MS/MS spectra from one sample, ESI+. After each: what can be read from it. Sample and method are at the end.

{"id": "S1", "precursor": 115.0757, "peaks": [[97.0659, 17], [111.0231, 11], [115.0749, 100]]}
Ion formula C6H11O2+; adduct and structure open. This scan alone may not settle the call. Observed at 84 s.

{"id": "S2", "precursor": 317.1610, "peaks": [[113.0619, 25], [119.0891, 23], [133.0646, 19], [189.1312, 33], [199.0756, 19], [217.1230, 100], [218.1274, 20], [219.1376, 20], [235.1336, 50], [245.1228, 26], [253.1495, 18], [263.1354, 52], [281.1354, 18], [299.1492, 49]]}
Losses from the precursor: H2O to 299.1492. Observed at 123 s.

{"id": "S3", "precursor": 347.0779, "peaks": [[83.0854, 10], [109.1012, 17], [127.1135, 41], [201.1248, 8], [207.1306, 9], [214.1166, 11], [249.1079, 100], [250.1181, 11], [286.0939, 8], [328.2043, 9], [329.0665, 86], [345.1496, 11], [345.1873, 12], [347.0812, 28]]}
Losses from the precursor: H2O to 329.0665. Fragments with one fitting formula: 109.1012 C8H13+, 83.0854 C6H11+. Observed at 138 s.

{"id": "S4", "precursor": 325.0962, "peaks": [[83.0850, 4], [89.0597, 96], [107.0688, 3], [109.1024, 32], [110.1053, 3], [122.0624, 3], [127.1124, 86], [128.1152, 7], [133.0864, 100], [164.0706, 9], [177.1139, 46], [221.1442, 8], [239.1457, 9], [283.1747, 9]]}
Fragments with one fitting formula: 127.1124 C8H15O+, 89.0597 C4H9O2+. Often a marker: 89.0597 (polyethylene glycol unit); isomers are possible. Ranked ion formulas (unconfirmed): C13H17N4O4S+ 0.19. Observed at 139 s.

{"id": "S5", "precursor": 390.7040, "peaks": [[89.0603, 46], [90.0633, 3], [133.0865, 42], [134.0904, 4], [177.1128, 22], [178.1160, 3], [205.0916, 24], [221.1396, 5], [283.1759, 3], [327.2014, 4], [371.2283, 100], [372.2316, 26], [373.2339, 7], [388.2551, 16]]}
Fragments with one fitting formula: 89.0603 C4H9O2+. Often a marker: 89.0603 (polyethylene glycol unit); isomers are possible. Observed at 150 s.

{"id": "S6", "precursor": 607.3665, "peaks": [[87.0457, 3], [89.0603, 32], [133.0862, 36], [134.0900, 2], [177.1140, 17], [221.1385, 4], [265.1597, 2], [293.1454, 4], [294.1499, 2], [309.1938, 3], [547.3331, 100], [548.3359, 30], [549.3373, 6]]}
Fragments with one fitting formula: 89.0603 C4H9O2+. Often a marker: 89.0603 (polyethylene glycol unit); isomers are possible. Observed at 173 s.

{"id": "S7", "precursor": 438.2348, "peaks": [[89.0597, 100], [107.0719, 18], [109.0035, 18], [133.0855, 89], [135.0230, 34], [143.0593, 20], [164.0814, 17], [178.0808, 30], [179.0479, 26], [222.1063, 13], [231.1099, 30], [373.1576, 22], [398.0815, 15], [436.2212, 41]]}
Fragments with one fitting formula: 143.0593 C9H7N2+, 89.0597 C4H9O2+. Often a marker: 89.0597 (polyethylene glycol unit); isomers are possible. Observed at 174 s.

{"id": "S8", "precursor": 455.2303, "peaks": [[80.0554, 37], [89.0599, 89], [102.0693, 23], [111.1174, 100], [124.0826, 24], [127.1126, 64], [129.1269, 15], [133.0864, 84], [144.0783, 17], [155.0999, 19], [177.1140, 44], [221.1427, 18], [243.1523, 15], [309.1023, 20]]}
Fragments with one fitting formula: 111.1174 C8H15+, 89.0599 C4H9O2+. Often a marker: 89.0599 (polyethylene glycol unit); isomers are possible. Observed at 222 s.

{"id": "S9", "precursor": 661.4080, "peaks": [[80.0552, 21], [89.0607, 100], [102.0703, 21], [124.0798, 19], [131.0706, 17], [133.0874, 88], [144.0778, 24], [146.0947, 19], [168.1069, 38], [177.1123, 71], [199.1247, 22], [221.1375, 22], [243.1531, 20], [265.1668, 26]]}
Fragments with one fitting formula: 131.0706 C6H11O3+. Observed at 259 s.

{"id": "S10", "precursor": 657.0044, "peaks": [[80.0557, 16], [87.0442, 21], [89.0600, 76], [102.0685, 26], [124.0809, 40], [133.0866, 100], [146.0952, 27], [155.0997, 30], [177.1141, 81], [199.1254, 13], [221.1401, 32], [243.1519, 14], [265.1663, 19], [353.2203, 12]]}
Fragments with one fitting formula: 89.0600 C4H9O2+, 87.0442 C4H7O2+. Often a marker: 89.0600 (polyethylene glycol unit); isomers are possible. Observed at 260 s.

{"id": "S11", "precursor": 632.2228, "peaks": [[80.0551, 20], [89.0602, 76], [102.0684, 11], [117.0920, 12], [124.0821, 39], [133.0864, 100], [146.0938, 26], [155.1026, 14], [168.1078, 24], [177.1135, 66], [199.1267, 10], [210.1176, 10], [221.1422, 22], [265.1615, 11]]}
Fragments with one fitting formula: 89.0602 C4H9O2+. Often a marker: 89.0602 (polyethylene glycol unit); isomers are possible. Observed at 265 s.

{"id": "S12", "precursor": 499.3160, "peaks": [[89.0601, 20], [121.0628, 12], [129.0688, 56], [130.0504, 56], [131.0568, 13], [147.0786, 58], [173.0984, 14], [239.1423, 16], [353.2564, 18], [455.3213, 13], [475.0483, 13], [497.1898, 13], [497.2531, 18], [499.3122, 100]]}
Tentative composition C29H43N2O5+. Likely class: Steroids and steroid derivatives. Observed at 272 s.
Peak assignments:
- m/z 499.3122 C29H43N2O5+ precursor
- m/z 353.2564 C23H33N2O+
- m/z 239.1423 C17H19O+
- m/z 130.0504 C5H8NO3+
- m/z 129.0688 C10H9+

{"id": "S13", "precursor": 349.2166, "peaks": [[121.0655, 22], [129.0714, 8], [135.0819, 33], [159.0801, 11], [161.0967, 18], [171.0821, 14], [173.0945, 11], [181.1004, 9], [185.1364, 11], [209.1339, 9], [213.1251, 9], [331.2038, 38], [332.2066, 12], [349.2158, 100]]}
[M+H-H2O]+ of C24H30O3; probably Drospirenone, CC12CCC(=O)C=C1C1CC1C1C2CCC2(C)C1C1CC1C21CCC(=O)O1 or a near isomer. Observed at 275 s.

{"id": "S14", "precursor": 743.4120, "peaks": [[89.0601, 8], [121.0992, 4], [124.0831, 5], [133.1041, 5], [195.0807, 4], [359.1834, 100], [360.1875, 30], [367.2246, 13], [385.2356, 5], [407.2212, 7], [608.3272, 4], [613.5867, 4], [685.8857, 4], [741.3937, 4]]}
Fragments with one fitting formula: 89.0601 C4H9O2+. Ranked ion formulas (unconfirmed): C43H60NaO9+ 0.10. Observed at 278 s.

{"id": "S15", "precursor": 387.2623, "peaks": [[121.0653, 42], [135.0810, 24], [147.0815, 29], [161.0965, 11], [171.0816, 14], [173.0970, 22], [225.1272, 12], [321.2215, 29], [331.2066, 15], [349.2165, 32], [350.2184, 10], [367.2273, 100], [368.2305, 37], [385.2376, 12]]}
Fragments with one fitting formula: 135.0810 C9H11O+, 121.0653 C8H9O+. Observed at 278 s.

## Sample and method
Source: Homo sapiens
Instrument: maXis impact HD
Preparation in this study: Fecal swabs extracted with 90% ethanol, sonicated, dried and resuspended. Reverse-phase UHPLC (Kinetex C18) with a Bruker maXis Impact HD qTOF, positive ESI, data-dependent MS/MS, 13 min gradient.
Extract: 90% ethanol-water
Method: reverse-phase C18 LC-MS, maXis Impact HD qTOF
Material: stool (fecal swab)
Title: American Gut Phase 1 - Metabolomics
Accession: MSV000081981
